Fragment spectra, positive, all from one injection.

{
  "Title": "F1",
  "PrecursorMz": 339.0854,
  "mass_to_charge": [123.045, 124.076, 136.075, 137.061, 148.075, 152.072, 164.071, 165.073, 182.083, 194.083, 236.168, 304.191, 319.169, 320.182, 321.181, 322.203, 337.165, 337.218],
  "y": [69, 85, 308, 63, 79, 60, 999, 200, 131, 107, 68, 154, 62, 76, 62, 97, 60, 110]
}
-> The ion is C17H16NaO6+. Another ion of the same compound would help confirm this. Some main peaks are unassigned, so the spectrum may be mixed. RT 213 s.

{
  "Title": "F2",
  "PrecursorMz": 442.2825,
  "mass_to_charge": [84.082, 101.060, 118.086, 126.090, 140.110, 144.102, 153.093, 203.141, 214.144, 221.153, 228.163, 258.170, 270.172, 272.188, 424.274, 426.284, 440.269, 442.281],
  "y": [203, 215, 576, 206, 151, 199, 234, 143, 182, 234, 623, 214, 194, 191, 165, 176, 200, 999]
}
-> Losses from the precursor: H2O to 424.274. By mass alone: 118.086 C5H12NO2+, 84.082 C5H10N+. Often a marker: 84.082 (lysine or pipecolate immonium); isomers are possible. RT 219 s.

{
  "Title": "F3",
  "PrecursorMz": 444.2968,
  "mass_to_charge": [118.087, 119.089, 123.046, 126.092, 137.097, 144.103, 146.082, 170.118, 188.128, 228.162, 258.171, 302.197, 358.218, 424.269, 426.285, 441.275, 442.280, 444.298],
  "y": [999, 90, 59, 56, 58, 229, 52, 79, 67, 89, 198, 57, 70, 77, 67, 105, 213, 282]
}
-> By mass alone: 137.097 C9H13O+, 126.092 C7H12NO+, 118.087 C5H12NO2+. RT 221 s.

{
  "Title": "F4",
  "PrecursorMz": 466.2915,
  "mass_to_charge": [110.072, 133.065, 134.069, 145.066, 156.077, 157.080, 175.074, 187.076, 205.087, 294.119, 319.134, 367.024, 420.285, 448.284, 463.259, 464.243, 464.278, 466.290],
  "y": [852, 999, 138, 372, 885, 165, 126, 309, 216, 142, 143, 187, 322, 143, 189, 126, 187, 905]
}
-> Ion C24H40N3O6+, likely [M+H]+ of C24H39N3O6; structure open. Likely class: Carboxylic acids and derivatives. A better scan would help confirm this. (p = 0.74). RT 222 s.
Peak formulas, by exact mass: 110.072 C5H8N3+ | 133.065 C9H9O+ | 145.066 C10H9O+ | 156.077 C6H10N3O2+ | 187.076 C12H11O2+ | 205.087 C12H13O3+ | 420.285 C23H38N3O4+ (loss of CH2O2) | 448.284 C24H38N3O5+ (loss of H2O) | 466.290 C24H40N3O6+ precursor

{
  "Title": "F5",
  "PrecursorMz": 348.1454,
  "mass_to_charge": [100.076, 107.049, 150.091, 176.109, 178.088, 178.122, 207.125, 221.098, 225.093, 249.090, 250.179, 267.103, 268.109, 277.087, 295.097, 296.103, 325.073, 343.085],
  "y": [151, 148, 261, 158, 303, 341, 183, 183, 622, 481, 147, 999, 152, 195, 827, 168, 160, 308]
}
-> Ion formula probably C18H22NO6+. (p = 0.83). RT 227 s.
Peak formulas, by exact mass: 100.076 C5H10NO+ | 107.049 C7H7O+ | 150.091 C9H12NO+ | 178.122 C11H16NO+ | 221.098 C16H13O+ | 225.093 C15H13O2+ | 249.090 C17H13O2+ (loss of CH9NO4) | 267.103 C17H15O3+ (loss of CH7NO3) | 277.087 C18H13O3+ (loss of H9NO3) | 295.097 C18H15O4+ (loss of 2 H2O + NH3)

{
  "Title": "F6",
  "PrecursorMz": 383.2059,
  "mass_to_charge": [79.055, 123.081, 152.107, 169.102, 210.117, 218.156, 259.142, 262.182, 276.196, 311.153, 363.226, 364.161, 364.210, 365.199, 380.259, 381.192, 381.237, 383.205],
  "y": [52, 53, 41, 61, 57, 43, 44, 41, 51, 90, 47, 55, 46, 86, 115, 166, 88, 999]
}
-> By mass alone: 169.102 C13H13+, 79.055 C6H7+. RT 228 s.

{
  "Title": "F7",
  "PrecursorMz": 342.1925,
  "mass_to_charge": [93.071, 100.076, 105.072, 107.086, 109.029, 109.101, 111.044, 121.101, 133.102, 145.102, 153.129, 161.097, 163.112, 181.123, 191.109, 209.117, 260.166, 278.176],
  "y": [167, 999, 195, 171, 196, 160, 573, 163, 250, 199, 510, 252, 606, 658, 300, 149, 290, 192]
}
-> Ion formula probably C17H28NO6+. (p = 0.57). RT 230 s.
Peak formulas, by exact mass: 93.071 C7H9+ | 100.076 C5H10NO+ | 107.086 C8H11+ | 109.029 C6H5O2+ | 109.101 C8H13+ | 111.044 C6H7O2+ | 121.101 C9H13+ | 133.102 C10H13+ | 145.102 C11H13+ | 153.129 C10H17O+ | 161.097 C11H13O+ | 163.112 C11H15O+ | 181.123 C11H17O2+ | 209.117 C12H17O3+ | 260.166 C16H22NO2+ (loss of CH6O4) | 278.176 C16H24NO3+ (loss of CH2O2 + H2O)

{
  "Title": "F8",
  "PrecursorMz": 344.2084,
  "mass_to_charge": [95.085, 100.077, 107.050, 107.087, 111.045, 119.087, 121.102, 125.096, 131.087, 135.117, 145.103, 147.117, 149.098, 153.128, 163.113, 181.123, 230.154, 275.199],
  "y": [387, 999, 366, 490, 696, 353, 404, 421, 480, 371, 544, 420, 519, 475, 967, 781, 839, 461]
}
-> The ion is C17H30NO6+. A better scan would help confirm this. (p = 0.94). RT 232 s.
Peak formulas, by exact mass: 95.085 C7H11+ | 100.077 C5H10NO+ | 107.050 C7H7O+ | 107.087 C8H11+ | 111.045 C6H7O2+ | 119.087 C9H11+ | 121.102 C9H13+ | 125.096 C8H13O+ | 131.087 C10H11+ | 135.117 C10H15+ | 145.103 C11H13+ | 147.117 C11H15+ | 153.128 C10H17O+ | 163.113 C11H15O+ | 181.123 C11H17O2+ | 230.154 C15H20NO+

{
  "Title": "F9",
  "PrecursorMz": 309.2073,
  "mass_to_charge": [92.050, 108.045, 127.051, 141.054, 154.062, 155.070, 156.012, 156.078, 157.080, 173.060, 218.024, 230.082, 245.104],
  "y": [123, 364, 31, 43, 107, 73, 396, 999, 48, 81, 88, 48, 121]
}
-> Ion formula probably C18H29O4+. A better scan would help confirm this. (p = 0.74). RT 233 s.
Peak formulas, by exact mass: 141.054 C7H9O3+ | 155.070 C8H11O3+

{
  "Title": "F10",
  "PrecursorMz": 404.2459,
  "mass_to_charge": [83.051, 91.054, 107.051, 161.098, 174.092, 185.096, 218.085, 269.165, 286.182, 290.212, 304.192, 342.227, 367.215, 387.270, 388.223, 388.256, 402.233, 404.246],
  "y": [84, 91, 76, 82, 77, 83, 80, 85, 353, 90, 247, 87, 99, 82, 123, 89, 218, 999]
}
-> Formula candidates: C20H38NO5S+ (score 0.63, explains 77%). The first would be C20H37NO5S as [M+H]+. Assuming C20H38NO5S+: peaks explained: 342.227 C18H32NO5+, 290.212 C18H28NO2+, 218.085 C9H16NO3S+, 185.096 C13H13O+, 174.092 C11H12NO+, 161.098 C11H13O+, 91.054 C7H7+. RT 251 s.

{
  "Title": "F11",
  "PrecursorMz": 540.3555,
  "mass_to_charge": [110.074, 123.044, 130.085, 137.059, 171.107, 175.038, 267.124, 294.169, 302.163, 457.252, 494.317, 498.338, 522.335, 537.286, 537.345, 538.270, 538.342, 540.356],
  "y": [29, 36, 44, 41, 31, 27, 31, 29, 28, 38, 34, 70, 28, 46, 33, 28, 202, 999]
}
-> Losses from the precursor: C2H6O to 494.317. RT 253 s.

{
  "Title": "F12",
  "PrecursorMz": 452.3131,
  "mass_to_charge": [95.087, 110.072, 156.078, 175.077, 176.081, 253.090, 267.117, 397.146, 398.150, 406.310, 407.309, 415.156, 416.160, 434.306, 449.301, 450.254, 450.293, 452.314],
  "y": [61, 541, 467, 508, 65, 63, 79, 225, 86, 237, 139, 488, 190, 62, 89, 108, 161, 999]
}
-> Ion C24H42N3O5+, likely [M+H]+ of C24H41N3O5; structure open. RT 263 s.

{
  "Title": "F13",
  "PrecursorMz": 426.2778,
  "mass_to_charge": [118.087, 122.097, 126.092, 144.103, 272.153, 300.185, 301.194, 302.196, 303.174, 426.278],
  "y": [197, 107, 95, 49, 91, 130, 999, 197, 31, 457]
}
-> Ion formula probably C25H36N3O3+. (p = 0.69). RT 267 s.
Peak formulas, by exact mass: 118.087 C5H12NO2+ | 122.097 C8H12N+ | 126.092 C7H12NO+ | 144.103 C7H14NO2+ | 426.278 C25H36N3O3+ precursor

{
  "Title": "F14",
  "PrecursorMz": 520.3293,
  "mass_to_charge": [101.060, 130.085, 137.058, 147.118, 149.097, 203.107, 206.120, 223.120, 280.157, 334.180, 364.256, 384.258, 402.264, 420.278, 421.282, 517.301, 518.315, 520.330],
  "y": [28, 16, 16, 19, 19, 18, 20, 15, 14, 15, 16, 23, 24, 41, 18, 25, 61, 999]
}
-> By mass alone: 149.097 C10H13O+, 147.118 C11H15+. RT 268 s.

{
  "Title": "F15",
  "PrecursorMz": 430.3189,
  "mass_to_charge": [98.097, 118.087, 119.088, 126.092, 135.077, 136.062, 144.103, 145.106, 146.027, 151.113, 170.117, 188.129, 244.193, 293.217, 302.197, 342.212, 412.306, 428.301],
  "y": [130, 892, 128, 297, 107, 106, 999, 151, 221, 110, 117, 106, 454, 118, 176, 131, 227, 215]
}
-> Losses from the precursor: H2O to 412.306. By mass alone: 151.113 C10H15O+, 144.103 C7H14NO2+, 118.087 C5H12NO2+, 98.097 C6H12N+. RT 272 s.

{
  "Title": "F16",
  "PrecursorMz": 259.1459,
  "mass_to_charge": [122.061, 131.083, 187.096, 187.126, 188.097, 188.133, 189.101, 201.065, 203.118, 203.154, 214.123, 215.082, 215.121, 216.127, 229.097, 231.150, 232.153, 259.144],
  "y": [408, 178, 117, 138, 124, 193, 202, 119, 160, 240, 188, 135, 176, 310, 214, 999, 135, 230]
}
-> Ion C15H19N2O2+, likely [M+H]+ of C15H18N2O2; structure open. A better scan would help confirm this. (p = 0.72). RT 277 s.
Peak formulas, by exact mass: 122.061 C7H8NO+ | 189.101 C11H13N2O+ (loss of C4H6O) | 201.065 C11H9N2O2+ (loss of C4H10) | 203.118 C12H15N2O+ (loss of C3H4O) | 203.154 C13H19N2+ (loss of C2O2) | 214.123 C14H16NO+ (loss of CH3NO) | 215.082 C12H11N2O2+ (loss of C3H8) | 229.097 C13H13N2O2+ (loss of C2H6) | 231.150 C14H19N2O+ (loss of CO) | 259.144 C15H19N2O2+ precursor
Ranked candidates for C15H18N2O2 [M+H]+: CCC1=C(C)C(=O)NC1=Cc1[nH]c(C=O)c(C)c1C 0.10 | something else 0.90

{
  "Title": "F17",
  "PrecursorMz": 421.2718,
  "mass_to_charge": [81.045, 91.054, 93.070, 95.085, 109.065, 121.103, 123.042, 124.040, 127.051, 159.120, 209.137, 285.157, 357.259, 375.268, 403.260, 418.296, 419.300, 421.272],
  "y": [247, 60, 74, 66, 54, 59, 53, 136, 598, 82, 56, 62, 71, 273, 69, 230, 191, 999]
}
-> Losses from the precursor: H2O to 403.260, CH2O2 to 375.268. By mass alone: 93.070 C7H9+, 81.045 C4H5N2+. RT 281 s.

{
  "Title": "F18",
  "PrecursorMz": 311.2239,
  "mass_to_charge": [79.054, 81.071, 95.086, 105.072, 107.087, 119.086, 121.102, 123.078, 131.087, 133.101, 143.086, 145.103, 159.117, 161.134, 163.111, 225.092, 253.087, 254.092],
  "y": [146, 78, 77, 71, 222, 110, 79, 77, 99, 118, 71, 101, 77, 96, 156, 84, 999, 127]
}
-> Ion formula probably C18H31O4+. A better scan would help confirm this. Some main peaks are unassigned, so the spectrum may be mixed. RT 283 s.

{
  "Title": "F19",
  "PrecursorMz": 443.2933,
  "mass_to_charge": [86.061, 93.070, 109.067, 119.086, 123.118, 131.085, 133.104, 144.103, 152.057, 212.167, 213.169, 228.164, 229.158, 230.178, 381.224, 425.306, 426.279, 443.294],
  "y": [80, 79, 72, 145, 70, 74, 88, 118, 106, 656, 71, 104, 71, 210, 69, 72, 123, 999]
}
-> By mass alone: 123.118 C9H15+, 119.086 C9H11+, 93.070 C7H9+, 86.061 C4H8NO+. RT 294 s.

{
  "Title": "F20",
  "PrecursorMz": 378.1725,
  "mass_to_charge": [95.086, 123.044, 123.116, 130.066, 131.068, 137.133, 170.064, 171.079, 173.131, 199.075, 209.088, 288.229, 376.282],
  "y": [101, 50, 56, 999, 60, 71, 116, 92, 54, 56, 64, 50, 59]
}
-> By mass alone: 137.133 C10H17+, 130.066 C9H8N+, 95.086 C7H11+. Often a marker: 130.066 (indole methylene); isomers are possible. RT 299 s.

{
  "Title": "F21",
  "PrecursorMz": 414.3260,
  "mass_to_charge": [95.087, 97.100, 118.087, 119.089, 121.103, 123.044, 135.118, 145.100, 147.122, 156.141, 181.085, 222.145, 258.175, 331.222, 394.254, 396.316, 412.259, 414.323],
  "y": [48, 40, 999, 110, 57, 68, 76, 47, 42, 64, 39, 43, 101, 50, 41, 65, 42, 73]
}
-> By mass alone: 135.118 C10H15+, 121.103 C9H13+, 118.087 C5H12NO2+. RT 308 s.

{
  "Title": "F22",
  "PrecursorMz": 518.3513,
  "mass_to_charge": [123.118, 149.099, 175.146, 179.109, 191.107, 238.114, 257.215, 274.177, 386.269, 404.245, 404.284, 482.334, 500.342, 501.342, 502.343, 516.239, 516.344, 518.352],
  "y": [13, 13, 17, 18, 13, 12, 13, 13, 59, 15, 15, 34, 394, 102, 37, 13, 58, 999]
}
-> Ion formula probably C30H48NO6+. (p = 0.51). RT 310 s.
Peak formulas, by exact mass: 386.269 C24H36NO3+ | 500.342 C30H46NO5+ (loss of H2O) | 518.352 C30H48NO6+ precursor

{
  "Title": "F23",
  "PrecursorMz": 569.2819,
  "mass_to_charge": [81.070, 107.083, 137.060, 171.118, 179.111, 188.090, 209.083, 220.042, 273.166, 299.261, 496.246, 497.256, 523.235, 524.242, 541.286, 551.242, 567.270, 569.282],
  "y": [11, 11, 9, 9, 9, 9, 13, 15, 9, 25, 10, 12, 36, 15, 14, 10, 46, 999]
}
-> Losses from the precursor: CO to 541.286. By mass alone: 171.118 C13H15+, 81.070 C6H9+. RT 354 s.

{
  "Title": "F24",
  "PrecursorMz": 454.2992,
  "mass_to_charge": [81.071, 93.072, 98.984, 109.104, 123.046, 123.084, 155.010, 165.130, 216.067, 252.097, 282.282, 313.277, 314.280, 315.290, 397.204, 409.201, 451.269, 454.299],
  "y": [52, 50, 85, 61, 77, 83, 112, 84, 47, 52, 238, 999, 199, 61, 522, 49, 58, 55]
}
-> Ion formula probably C28H40NO4+. A better scan would help confirm this. RT 387 s.

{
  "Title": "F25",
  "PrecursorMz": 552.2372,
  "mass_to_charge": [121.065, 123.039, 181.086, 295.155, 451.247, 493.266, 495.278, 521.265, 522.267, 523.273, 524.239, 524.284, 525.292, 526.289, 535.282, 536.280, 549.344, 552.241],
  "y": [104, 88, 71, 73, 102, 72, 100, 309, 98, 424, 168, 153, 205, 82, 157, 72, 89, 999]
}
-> Losses from the precursor: CO to 524.239. RT 409 s.

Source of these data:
Source: Ceratotherium simum simum
Mass spectrometer: maXis
Preparation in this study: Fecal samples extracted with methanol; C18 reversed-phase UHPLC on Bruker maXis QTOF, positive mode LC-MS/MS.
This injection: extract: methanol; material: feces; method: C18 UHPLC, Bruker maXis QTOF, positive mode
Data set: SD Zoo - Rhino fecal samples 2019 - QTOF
Tags: rhino, transition, fecal metabolome
MassIVE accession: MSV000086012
